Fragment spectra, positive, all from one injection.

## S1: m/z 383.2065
81.071:3[C6H9+] 83.050:3[C5H7O+] 95.049:6[C6H7O+] 95.086:3[C7H11+] 97.066:3[C6H9O+] 99.044:8[C5H7O2+] 109.065:4[C7H9O+] 123.043:3[C7H7O2+] 123.080:4 125.061:3[C7H9O2+] 125.098:3 135.080:4[C9H11O+] 137.060:5[C8H9O2+] 137.098:3 149.098:4 151.041:3 153.093:3 165.093:4 167.070:4[C9H11O3+] 181.049:8[C9H9O4+] 183.101:4[C10H15O3+] 203.110:3 225.113:4[C12H17O4+ loss of C6H15NaO3] 251.125:5[C12H20NaO4+ loss of C6H12O3] 283.152:4 365.157:4 365.195:9[C18H30NaO6+ loss of H2O] 383.205:100[C18H32NaO7+ precursor]
Call: Best ion formula, uncertain: C18H32NaO7+. Confidence 0.57. RT 151 s.

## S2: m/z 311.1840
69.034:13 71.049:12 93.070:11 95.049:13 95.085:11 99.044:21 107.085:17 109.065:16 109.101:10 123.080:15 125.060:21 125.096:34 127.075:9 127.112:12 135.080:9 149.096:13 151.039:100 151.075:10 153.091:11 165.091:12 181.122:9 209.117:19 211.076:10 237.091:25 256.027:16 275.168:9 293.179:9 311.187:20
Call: Best ion formula, uncertain: C20H24NO2+. The selected precursor is its M+1 isotope peak. Confidence 0.51. RT 155 s.

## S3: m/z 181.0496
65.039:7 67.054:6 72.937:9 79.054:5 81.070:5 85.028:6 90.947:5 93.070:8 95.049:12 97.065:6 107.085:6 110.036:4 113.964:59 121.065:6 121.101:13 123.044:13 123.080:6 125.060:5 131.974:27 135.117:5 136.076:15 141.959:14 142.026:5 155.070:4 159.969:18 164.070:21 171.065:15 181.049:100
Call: Composition C9H9O4+; not identified further. Some main peaks are unassigned, so the spectrum may be mixed. RT 163 s.

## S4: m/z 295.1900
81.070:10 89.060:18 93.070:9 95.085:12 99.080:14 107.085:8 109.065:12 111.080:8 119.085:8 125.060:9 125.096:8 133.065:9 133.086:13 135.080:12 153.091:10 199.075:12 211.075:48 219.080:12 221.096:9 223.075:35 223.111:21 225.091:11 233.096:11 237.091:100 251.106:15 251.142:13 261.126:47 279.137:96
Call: Composition C17H27O4+; not identified further. A better scan would help confirm this. Some main peaks are unassigned, so the spectrum may be mixed. RT 164 s.

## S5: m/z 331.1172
81.070:21[C6H9+] 95.049:15[C6H7O+] 95.086:20[C7H11+] 99.044:26[C5H7O2+] 107.085:22[C8H11+] 109.065:21[C7H9O+] 111.082:14[C7H11O+] 123.080:17 125.060:27[C7H9O2+] 125.096:40 127.077:15 135.080:16[C9H11O+ loss of C9H8O5] 137.060:96[C8H9O2+ loss of C10H10O4] 149.060:16[C9H9O2+ loss of C9H10O4] 149.096:16 151.039:23[C8H7O3+ loss of C10H12O3] 151.075:19[C9H11O2+ loss of C9H8O4] 153.093:16 163.075:20[C10H11O2+ loss of C8H8O4] 167.070:80[C9H11O3+ loss of C9H8O3] 167.107:20[C10H15O2+ loss of C8H4O4] 183.102:15[C10H15O3+ loss of C8H4O3] 211.075:20[C14H11O2+ loss of C4H8O4] 277.184:19 279.159:18 285.079:15 297.169:26 331.117:100[C18H19O6+ precursor]
Call: Best ion formula, uncertain: C18H19O6+. Confidence 0.56. RT 165 s.

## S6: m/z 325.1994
81.070:10[C6H9+] 83.049:9[C5H7O+] 85.065:9[C5H9O+] 93.070:12[C7H9+] 95.049:14[C6H7O+] 95.085:13[C7H11+] 97.065:11[C6H9O+] 99.044:20[C5H7O2+] 107.085:14[C8H11+] 109.065:17[C7H9O+] 109.101:13[C8H13+] 111.080:10[C7H11O+] 119.087:12[C9H11+] 123.080:16 125.060:9[C7H9O2+] 125.096:14 127.075:11[C7H11O2+ loss of C11H18O3] 135.080:13[C9H11O+ loss of C9H18O4] 137.060:9[C8H9O2+ loss of C10H20O3] 137.096:12[C9H13O+ loss of C9H16O4] 149.096:9 153.091:11[C9H13O2+ loss of C9H16O3] 155.107:12[C9H15O2+ loss of C9H14O3] 165.093:13 173.119:15 181.050:22[C9H9O4+ loss of C9H20O] 183.101:13[C10H15O3+ loss of C8H14O2] 325.203:100[C18H29O5+ precursor]
Call: C18H29O5+; most likely C18H28O5 as [M+H]+. No structure assigned. Confidence 0.85. RT 165 s.

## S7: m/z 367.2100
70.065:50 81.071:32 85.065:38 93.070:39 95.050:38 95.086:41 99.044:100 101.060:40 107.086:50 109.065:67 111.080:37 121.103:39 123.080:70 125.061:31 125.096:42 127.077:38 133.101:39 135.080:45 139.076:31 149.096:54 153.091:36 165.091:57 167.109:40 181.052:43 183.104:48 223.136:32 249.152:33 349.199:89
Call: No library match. Formula: undetermined. Mass differences fit H2O to 349.199. Fragments with one fitting formula: 133.101 C10H13+, 107.086 C8H11+, 95.086 C7H11+, 95.050 C6H7O+, 93.070 C7H9+, 81.071 C6H9+, 70.065 C4H8N+. Commonly read as 70.065 (proline immonium), though other structures fit. RT 169 s.

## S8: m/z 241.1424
67.055:7[C5H7+ loss of C8H14O4] 81.070:13[C6H9+ loss of C7H12O4] 93.070:13[C7H9+ loss of C6H12O4] 95.049:11[C6H7O+ loss of C7H14O3] 95.085:18[C7H11+ loss of C6H10O4] 97.065:7[C6H9O+ loss of C7H12O3] 99.044:11[C5H7O2+ loss of C8H14O2] 101.060:10[C5H9O2+ loss of C8H12O2] 107.086:9[C8H11+ loss of C5H10O4] 119.086:8[C9H11+ loss of C4H10O4] 121.101:16 123.080:9 123.118:8[C9H15+ loss of C4H6O4] 133.103:7 139.112:9[C9H15O+ loss of C4H6O3] 140.047:24 151.076:8[C9H11O2+ loss of C4H10O2] 155.070:20[C8H11O3+ loss of C5H10O] 163.111:12[C11H15O+ loss of C2H6O3] 168.138:22 181.049:29 181.122:10[C11H17O2+ loss of C2H4O2] 183.102:7[C10H15O3+ loss of C3H6O] 196.133:100 207.138:8 209.117:14[C12H17O3+ loss of CH4O] 223.133:7[C13H19O3+ loss of H2O] 241.143:11[C13H21O4+ precursor]
Call: Best ion formula, uncertain: C13H21O4+. Confidence 0.55. RT 170 s.

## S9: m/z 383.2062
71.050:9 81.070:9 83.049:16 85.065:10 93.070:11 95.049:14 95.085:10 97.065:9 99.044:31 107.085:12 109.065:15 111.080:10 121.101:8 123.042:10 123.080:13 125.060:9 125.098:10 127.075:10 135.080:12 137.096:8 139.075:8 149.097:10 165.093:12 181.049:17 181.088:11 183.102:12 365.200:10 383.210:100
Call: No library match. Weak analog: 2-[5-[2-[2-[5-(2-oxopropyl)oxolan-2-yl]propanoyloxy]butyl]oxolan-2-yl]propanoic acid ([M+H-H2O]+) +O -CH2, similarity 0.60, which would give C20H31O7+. Tentative formulas, best first: C21H27N4O3+ (score 0.15, explains 91%). Fragments with one fitting formula: 107.085 C8H11+, 95.085 C7H11+, 93.070 C7H9+, 81.070 C6H9+, 71.050 C4H7O+. RT 170 s.

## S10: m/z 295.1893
71.049:36[C4H7O+] 81.070:50[C6H9+] 93.070:56[C7H9+] 95.049:37[C6H7O+] 95.085:64[C7H11+] 97.065:32[C6H9O+ loss of C11H18O3] 99.044:55[C5H7O2+ loss of C12H20O2] 107.085:62[C8H11+ loss of C9H16O4] 109.065:56[C7H9O+ loss of C10H18O3] 109.101:39[C8H13+ loss of C9H14O4] 111.082:44[C7H11O+ loss of C10H16O3] 119.086:37[C9H11+ loss of C8H16O4] 121.101:48 123.080:43 125.060:58[C7H9O2+ loss of C10H18O2] 125.096:40 133.066:31 133.101:36[C10H13+ loss of C7H14O4] 135.080:57[C9H11O+ loss of C8H16O3] 139.112:33[C9H15O+ loss of C8H12O3] 149.096:41 151.039:42[C8H7O3+ loss of C9H20O] 153.091:100[C9H13O2+ loss of C8H14O2] 193.122:41[C12H17O2+ loss of C5H10O2] 209.117:52[C12H17O3+ loss of C5H10O] 211.133:48[C12H19O3+ loss of C5H8O] 241.147:33 295.192:36[C17H27O4+ precursor]
Call: C17H27O4+; most likely C17H26O4 as [M+H]+. No structure assigned. Confidence 0.82. RT 176 s.

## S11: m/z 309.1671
71.049:12[C4H7O+] 81.070:13[C6H9+] 85.028:17[C4H5O2+] 85.065:11[C5H9O+] 93.070:17[C7H9+] 95.085:15[C7H11+] 99.044:21[C5H7O2+] 99.080:12[C6H11O+] 105.070:11[C8H9+] 107.085:20[C8H11+] 108.044:19 109.065:15[C7H9O+] 119.085:12[C9H11+ loss of C8H14O5] 121.101:16 123.080:16 125.096:15 127.075:16[C7H11O2+ loss of C10H14O3] 133.101:12[C10H13+ loss of C7H12O5] 135.080:11[C9H11O+ loss of C8H14O4] 145.101:11[C11H13+ loss of C6H12O5] 149.096:11 156.011:37 156.077:41 213.043:12 245.069:100 246.072:11 263.079:33 309.171:39[C17H25O5+ precursor]
Call: Best ion formula, uncertain: C17H25O5+. This spectrum alone may not be enough to confirm it. Confidence 0.68. RT 176 s.

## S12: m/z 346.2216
59.049:100[C3H7O+] 71.049:17[C4H7O+] 81.070:15[C6H9+] 85.065:11[C5H9O+] 93.070:18[C7H9+] 95.050:11[C6H7O+] 95.085:16[C7H11+] 97.101:11[C7H13+] 99.044:23[C5H7O2+] 105.070:10[C8H9+] 107.085:38[C8H11+] 109.065:13[C7H9O+] 121.101:10 123.080:15 125.060:15[C7H9O2+] 125.096:36 127.075:17[C7H11O2+] 133.101:11[C10H13+] 135.081:15[C9H11O+] 137.060:14[C8H9O2+] 143.107:29[C8H15O2+] 149.096:11 151.075:10[C9H11O2+ loss of C8H21NO4] 153.091:21[C9H13O2+ loss of C8H19NO4] 275.204:12 293.178:17 293.215:12 311.189:12
Call: C17H32NO6+; most likely C17H28O6 as [M+NH4]+. No structure assigned. Confidence 0.83. RT 177 s.

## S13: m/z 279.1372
81.070:10[C6H9+ loss of C13H10O2] 93.070:9[C7H9+ loss of C12H10O2] 95.085:8[C7H11+ loss of C12H8O2] 107.049:13[C7H7O+ loss of C12H12O] 107.086:8[C8H11+ loss of C11H8O2] 109.065:15[C7H9O+ loss of C12H10O] 109.101:10[C8H13+ loss of C11H6O2] 117.070:10[C9H9+ loss of C10H10O2] 123.046:7 123.080:7 124.087:17 131.049:8[C9H7O+ loss of C10H12O] 133.101:7[C10H13+ loss of C9H6O2] 135.080:14[C9H11O+ loss of C10H8O] 149.023:11 156.011:13 199.078:8 204.044:30 211.075:63[C14H11O2+ loss of C5H8] 212.079:12 223.076:7[C15H11O2+ loss of C4H8] 225.091:57[C15H13O2+ loss of C4H6] 226.095:11 237.091:54[C16H13O2+ loss of C3H6] 238.099:14 261.152:7 262.141:33 279.137:100[C19H19O2+ precursor]
Call: Best ion formula, uncertain: C19H19O2+. Confidence 0.63. RT 180 s.

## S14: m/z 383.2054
83.049:12[C5H7O+] 85.065:10[C5H9O+] 87.044:16[C4H7O2+] 89.060:90[C4H9O2+] 93.070:12[C7H9+] 95.049:15[C6H7O+] 95.085:13[C7H11+] 97.065:12[C6H9O+] 99.044:27[C5H7O2+] 107.085:15[C8H11+] 109.065:16[C7H9O+] 111.080:11[C7H11O+] 119.086:11[C9H11+] 123.081:18 125.061:12 125.097:13 133.086:50[C6H13O3+] 135.080:12[C9H11O+] 137.096:10[C9H13O+] 139.075:13[C8H11O2+] 149.096:12 161.098:11 165.093:11 177.114:12 181.049:23[C9H9O4+] 183.101:13[C10H15O3+] 267.120:25 383.209:100[C20H31O7+ precursor]
Call: Best ion formula, uncertain: C20H31O7+. A better scan would help confirm this. Confidence 0.70. RT 181 s.

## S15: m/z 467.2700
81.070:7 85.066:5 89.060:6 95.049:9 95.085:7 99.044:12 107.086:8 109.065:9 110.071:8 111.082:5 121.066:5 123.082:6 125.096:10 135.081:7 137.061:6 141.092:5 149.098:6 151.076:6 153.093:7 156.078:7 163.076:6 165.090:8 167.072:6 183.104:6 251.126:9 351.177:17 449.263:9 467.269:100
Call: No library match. Formula: undetermined. Mass differences fit H2O to 449.263. Fragments with one fitting formula: 121.066 C8H9O+, 111.082 C7H11O+, 107.086 C8H11+, 95.085 C7H11+, 89.060 C4H9O2+, 85.066 C5H9O+, 81.070 C6H9+. Commonly read as 89.060 (polyethylene glycol unit), though other structures fit. RT 183 s.

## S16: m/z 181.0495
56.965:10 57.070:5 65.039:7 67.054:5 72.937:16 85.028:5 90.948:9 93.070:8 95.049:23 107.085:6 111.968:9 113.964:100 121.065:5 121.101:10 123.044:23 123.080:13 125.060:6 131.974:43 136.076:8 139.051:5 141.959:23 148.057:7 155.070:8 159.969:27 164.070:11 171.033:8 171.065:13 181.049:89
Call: Composition C9H9O4+; not identified further. Some main peaks are unassigned, so the spectrum may be mixed. RT 184 s.

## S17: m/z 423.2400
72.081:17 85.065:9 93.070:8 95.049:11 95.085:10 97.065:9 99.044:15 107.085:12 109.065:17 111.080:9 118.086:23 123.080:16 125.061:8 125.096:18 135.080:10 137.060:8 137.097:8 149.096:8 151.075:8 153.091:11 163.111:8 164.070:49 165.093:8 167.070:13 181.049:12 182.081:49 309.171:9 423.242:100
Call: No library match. Formula: undetermined. Fragments with one fitting formula: 125.061 C7H9O2+, 118.086 C5H12NO2+, 107.085 C8H11+, 95.085 C7H11+, 93.070 C7H9+, 72.081 C4H10N+. RT 185 s.

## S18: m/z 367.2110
71.049:14[C4H7O+] 81.070:9[C6H9+] 83.049:16[C5H7O+] 93.070:16[C7H9+] 95.049:12[C6H7O+] 95.085:13[C7H11+] 97.065:10[C6H9O+] 99.044:56[C5H7O2+] 101.060:9[C5H9O2+] 107.085:16[C8H11+] 109.065:19[C7H9O+] 111.082:9[C7H11O+] 119.087:8 121.101:9 123.080:16 125.060:9[C7H9O2+] 125.096:14 127.075:9[C7H11O2+] 133.103:9 135.080:12[C9H11O+] 137.098:10 149.098:10 165.090:18[C10H13O2+] 167.109:9 183.101:12[C10H15O3+ loss of C10H16O3] 193.122:8[C12H17O2+ loss of C8H14O4] 349.200:12[C20H29O5+ loss of H2O] 367.210:100[C20H31O6+ precursor]
Call: C20H31O6+; most likely C20H30O6 as [M+H]+. No structure assigned. Confidence 0.82. RT 190 s.

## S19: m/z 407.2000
69.070:9[C5H9+] 83.086:12[C6H11+] 93.070:9[C7H9+] 97.065:9[C6H9O+] 99.044:13[C5H7O2+] 107.086:10[C8H11+] 109.065:11[C7H9O+] 111.082:11[C7H11O+] 123.080:9 125.060:9[C7H9O2+] 125.096:15 135.081:9[C9H11O+] 143.070:20[C7H11O3+] 149.096:7 151.075:8[C9H11O2+] 157.088:8 167.070:11[C9H11O3+] 175.099:13 181.049:9[C9H9O4+] 199.096:20[C10H15O4+] 213.112:49[C11H17O4+ loss of C9H15NaO3] 217.107:13[C10H17O5+ loss of C10H15NaO2] 231.122:18 251.125:49[C12H20NaO4+ loss of C8H12O3] 252.128:7 373.185:35 389.192:11[C20H30NaO6+ loss of H2O] 407.202:100[C20H32NaO7+ precursor]
Call: Best ion formula, uncertain: C20H32NaO7+. A better scan would help confirm this. Confidence 0.60. RT 191 s.

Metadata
Organism or sample type: Homo sapiens
Acquired on: Q Exactive
Preparation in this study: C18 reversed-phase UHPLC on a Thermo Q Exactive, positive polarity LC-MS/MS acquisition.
Sample: method: C18 RP-UHPLC, positive mode, Q Exactive; material: feces
Project: ONR HumanStudy
